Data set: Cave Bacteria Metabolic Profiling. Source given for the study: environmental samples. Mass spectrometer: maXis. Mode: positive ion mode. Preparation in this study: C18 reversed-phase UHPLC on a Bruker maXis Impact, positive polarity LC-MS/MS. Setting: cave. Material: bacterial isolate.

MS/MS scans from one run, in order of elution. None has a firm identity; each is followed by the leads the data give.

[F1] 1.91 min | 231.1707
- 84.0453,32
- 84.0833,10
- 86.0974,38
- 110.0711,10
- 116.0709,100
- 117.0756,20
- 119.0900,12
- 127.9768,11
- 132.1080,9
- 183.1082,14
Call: Ion C11H23N2O3+, likely [M+H]+ of C11H22N2O3; structure open. Estimated probability 0.80.
Fragment ions: 84.0453 C4H6NO+; 86.0974 C5H12N+; 116.0709 C5H10NO2+

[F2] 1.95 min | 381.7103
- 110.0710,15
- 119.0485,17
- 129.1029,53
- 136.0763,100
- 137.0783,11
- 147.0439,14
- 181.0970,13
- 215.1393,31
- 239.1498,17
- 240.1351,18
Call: Not annotated.

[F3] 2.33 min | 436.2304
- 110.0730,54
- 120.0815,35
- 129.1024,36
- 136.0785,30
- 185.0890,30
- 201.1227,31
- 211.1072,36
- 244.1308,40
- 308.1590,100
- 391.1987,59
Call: Not annotated.

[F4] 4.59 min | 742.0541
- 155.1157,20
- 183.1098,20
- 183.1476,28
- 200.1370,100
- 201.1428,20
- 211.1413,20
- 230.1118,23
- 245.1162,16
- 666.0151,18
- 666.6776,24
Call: No confident match or formula.

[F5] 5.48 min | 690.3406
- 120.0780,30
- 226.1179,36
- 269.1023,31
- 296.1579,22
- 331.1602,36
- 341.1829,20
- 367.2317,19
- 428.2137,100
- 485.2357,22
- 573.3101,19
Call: Formula candidates: C43H48NO7+ (score 0.10, explains 87%).

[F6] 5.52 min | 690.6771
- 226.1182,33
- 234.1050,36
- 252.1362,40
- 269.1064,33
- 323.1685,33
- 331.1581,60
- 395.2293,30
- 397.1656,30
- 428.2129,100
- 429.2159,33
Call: Unknown.

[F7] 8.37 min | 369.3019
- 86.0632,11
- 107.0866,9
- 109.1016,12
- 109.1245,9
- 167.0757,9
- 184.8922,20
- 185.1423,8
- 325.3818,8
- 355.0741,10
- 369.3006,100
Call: By mass alone: 107.0866 C8H11+.
